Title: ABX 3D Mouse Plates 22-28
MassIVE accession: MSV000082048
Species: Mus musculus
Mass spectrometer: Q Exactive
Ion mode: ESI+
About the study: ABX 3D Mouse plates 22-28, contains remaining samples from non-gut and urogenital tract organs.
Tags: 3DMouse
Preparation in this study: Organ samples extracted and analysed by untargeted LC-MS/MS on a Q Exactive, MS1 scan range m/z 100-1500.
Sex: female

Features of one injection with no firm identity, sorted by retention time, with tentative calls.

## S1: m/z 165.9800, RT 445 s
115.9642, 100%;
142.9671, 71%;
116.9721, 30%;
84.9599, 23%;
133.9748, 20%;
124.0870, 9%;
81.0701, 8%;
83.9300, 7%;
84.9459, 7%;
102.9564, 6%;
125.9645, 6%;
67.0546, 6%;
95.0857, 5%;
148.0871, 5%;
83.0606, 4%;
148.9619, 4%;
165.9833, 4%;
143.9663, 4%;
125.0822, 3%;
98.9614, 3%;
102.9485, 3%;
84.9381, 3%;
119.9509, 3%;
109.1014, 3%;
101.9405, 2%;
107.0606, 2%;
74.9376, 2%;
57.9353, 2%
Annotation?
Reads as inorganic or metal-containing ion. (p = 0.80)

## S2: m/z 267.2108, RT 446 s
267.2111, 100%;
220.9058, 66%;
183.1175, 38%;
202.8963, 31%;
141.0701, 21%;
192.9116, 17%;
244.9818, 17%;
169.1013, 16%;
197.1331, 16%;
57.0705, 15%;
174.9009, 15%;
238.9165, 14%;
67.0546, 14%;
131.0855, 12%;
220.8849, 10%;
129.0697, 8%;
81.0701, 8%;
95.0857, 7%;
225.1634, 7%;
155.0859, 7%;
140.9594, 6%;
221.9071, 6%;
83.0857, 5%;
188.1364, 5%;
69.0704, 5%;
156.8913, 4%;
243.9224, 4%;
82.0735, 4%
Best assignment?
Tentative composition C20H27+.

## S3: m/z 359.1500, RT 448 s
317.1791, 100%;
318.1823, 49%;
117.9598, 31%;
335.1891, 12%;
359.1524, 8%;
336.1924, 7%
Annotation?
Tentative composition C20H23O6+. May be an in-source fragment. Much of the strong signal is not assigned to this ion.

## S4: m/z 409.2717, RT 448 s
169.0263, 100% <C4H10O5P+>;
113.0000, 74% <CH6O4P+>;
83.0858, 11% <C6H11+>;
97.1014, 11% <C7H13+>;
69.0703, 10% <C5H9+>;
57.0704, 10% <C4H9+>;
57.0340, 9% <C3H5O+>;
71.0859, 6% <C5H11+>;
111.1170, 6% <C8H15+>;
85.1013, 5% <C6H13+>;
95.0857, 5% <C7H11+>;
55.0548, 4% <C4H7+>;
81.0703, 4%;
109.1014, 3%;
67.0545, 3%;
125.1328, 2%;
170.0296, 2%;
123.1168, 1%
Annotation?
Likely formula C20H41O6P ([M+H]+, ion C20H42O6P+). (p = 0.90).
Candidates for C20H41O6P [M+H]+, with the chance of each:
- CCCCCCCCCCCCCCCC1OCC(COP(=O)(O)OC)O1 (in silico) 0.19
- none of these 0.81

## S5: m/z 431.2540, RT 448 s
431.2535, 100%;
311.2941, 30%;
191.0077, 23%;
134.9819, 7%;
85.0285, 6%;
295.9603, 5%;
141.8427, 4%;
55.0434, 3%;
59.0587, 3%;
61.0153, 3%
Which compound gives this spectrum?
Tentative composition C20H41NaO6P+. This ion alone may not settle the call.

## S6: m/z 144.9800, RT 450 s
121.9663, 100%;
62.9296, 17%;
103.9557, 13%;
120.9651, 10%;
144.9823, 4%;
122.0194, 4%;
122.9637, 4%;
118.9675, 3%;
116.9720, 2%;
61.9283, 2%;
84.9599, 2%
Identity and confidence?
Reads as inorganic or metal-containing ion. (p = 0.80)

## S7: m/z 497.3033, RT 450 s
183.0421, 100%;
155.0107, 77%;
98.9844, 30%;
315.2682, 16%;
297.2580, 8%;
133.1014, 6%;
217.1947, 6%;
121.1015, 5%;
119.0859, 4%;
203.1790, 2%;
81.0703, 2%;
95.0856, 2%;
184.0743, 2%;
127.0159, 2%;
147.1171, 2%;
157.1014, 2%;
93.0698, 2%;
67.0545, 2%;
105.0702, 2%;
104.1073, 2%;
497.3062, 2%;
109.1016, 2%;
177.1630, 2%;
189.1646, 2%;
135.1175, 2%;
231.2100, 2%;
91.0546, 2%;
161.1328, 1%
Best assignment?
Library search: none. Candidate ion formulas, none certain: C27H46O6P+ 0.48. Small ions: 133.1014 C10H13+.

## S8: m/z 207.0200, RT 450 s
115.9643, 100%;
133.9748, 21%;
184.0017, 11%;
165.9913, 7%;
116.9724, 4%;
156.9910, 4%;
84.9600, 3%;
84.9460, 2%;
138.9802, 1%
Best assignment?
Reads as inorganic or metal-containing ion. A better scan would help confirm this. (p = 0.78)
